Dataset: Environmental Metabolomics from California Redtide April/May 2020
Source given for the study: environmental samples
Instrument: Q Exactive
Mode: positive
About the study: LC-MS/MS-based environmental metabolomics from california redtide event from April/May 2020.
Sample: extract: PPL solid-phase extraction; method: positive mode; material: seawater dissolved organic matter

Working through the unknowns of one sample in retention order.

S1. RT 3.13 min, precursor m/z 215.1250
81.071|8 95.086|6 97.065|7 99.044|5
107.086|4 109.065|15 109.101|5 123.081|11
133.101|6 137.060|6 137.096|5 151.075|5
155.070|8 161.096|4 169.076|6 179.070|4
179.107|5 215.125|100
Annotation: Fragments with one fitting formula: 155.070 C8H11O3+.

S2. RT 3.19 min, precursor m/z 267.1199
85.065|15 [C5H9O+ loss of C7H11NaO4] 87.045|5 [C4H7O2+ loss of C8H13NaO3] 89.060|23 [C4H9O2+ loss of C8H11NaO3] 109.065|5 [C7H9O+ loss of C5H11NaO4]
113.060|37 [C6H9O2+ loss of C6H11NaO3] 117.055|83 [C5H9O3+ loss of C7H11NaO2] 123.042|9 [C5H8NaO2+ loss of C7H12O3] 123.081|9
133.086|12 145.086|38 161.095|6 [C9H14NaO+ loss of C3H6O4] 179.104|21 [C9H16NaO2+ loss of C3H4O3]
203.105|5 [C11H16NaO2+ loss of CH2O2 + H2O] 209.078|41 [C9H14NaO4+ loss of C3H6O] 221.113|6 249.110|7 [C12H18NaO4+ loss of H2O]
249.150|6 267.120|100 [precursor]
Annotation: C12H20NaO5+; most likely C12H20O5 as [M+Na]+. No structure assigned. A better scan would help confirm this.

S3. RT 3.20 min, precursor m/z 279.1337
123.081|4 147.092|100 [C9H11N2+ (*n1cnc2cc(C)c(C)cc21)] 247.108|5 [C13H15N2O3+ loss of CH4O] 261.123|4
279.131|14
Annotation: [M+H]+ of C14H18N2O4, probably alpha-ribazole, Cc1cc2ncn(C3OC(CO)C(O)C3O)c2cc1C. Class: Nucleoside and nucleotide analogues.
Chance of each structure for C14H18N2O4 [M+H]+: 80% alpha-ribazole, Cc1cc2ncn(C3OC(CO)C(O)C3O)c2cc1C; 20% not listed
